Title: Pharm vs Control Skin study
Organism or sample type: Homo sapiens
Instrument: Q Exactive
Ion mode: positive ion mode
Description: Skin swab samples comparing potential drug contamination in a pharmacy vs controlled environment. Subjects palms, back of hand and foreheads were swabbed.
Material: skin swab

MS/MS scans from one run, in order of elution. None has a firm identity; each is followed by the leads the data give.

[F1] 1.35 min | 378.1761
[67.0951, 6%],
[77.9972, 15%],
[78.0017, 12%],
[181.0860, 100%] C10H13O3+,
[199.0961, 52%] C10H15O4+,
[311.9836, 19%],
[348.1166, 10%]
Annotation: [M+NH4]+ of C16H24O9; a weak lead is Deoxyloganic acid (Not validated), CC1CCC2C(C(=O)O)=COC(OC3OC(CO)C(O)C(O)C3O)C12 or something close to it.
Possible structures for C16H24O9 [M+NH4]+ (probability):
- 65% Deoxyloganic acid (Not validated), CC1CCC2C(C(=O)O)=COC(OC3OC(CO)C(O)C(O)C3O)C12
- 35% something else

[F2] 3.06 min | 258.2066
[54.9813, 5%],
[69.0704, 8%] C5H9+,
[81.0700, 29%] C6H9+,
[95.0854, 21%] C7H11+,
[98.9757, 7%],
[107.0494, 61%] C7H7O+,
[116.0706, 20%] C5H10NO2+,
[121.1015, 10%] C9H13+,
[134.0812, 100%] C5H12NO3+,
[154.0920, 8%],
[181.1223, 6%] C11H17O2+ (loss of C3H11NO),
[183.1018, 13%],
[223.1327, 13%],
[230.0015, 7%],
[258.2068, 23%] C14H28NO3+ precursor
Annotation: Ion formula probably C14H28NO3+.

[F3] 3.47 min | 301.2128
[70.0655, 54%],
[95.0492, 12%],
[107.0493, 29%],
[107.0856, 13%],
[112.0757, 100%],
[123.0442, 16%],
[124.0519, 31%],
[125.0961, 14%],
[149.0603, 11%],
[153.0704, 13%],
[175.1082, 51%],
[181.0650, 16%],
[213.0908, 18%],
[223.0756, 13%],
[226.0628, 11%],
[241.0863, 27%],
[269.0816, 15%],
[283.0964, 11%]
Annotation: Formula candidates: C15H29N2O4+, score 0.83. The first would be C15H28N2O4 as [M+H]+. Under C15H29N2O4+: fragment formulas: 175.1082 C7H15N2O3+, 153.0704 C12H9+, 149.0603 C9H9O2+, 125.0961 C8H13O+, 123.0442 C7H7O2+, 112.0757 C6H10NO+, 107.0856 C8H11+, 107.0493 C7H7O+, 95.0492 C6H7O+, 70.0655 C4H8N+. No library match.

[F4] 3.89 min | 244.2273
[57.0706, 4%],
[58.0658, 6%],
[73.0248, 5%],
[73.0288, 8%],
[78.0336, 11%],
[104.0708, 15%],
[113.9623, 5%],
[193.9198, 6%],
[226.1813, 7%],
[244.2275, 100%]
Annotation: Likely formula C14H29NO2 ([M+H]+, ion C14H30NO2+).

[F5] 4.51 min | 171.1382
[55.0547, 5%] C4H7+,
[57.0705, 32%] C4H9+,
[67.0546, 4%] C5H7+,
[69.0702, 3%] C5H9+,
[72.0812, 3%],
[73.0286, 3%] C3H5O2+ (loss of C7H14),
[81.0701, 2%] C6H9+ (loss of C4H10O2),
[83.0857, 5%] C6H11+ (loss of C4H8O2),
[93.0700, 4%] C7H9+ (loss of C3H10O2),
[97.1014, 4%] C7H13+ (loss of C3H6O2),
[100.1122, 36%],
[107.0857, 4%] C8H11+ (loss of C2H8O2),
[109.1011, 6%] C8H13+ (loss of C2H6O2),
[111.0808, 6%] C7H11O+ (loss of C3H8O),
[125.0963, 4%] C8H13O+ (loss of C2H6O),
[127.1115, 4%] C8H15O+ (loss of C2H4O),
[142.1467, 3%],
[171.1381, 100%] C10H19O2+ precursor
Annotation: Likely formula C10H18O2 ([M+H]+, ion C10H19O2+).

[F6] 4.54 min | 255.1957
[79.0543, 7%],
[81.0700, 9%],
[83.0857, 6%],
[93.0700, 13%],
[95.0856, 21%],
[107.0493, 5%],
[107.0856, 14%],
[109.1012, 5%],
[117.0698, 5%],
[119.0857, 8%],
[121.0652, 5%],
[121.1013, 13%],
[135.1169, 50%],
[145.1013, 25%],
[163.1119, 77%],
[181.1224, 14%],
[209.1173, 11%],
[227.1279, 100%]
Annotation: Composition C15H27O3+; not identified further. Much of the strong signal is not assigned to this ion.

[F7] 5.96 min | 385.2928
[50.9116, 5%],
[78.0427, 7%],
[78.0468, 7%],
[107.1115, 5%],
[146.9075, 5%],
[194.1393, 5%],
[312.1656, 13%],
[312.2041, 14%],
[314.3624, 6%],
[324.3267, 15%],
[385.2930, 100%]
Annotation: Composition C20H42NaO5+; not identified further. Another ion of the same compound would help confirm this.
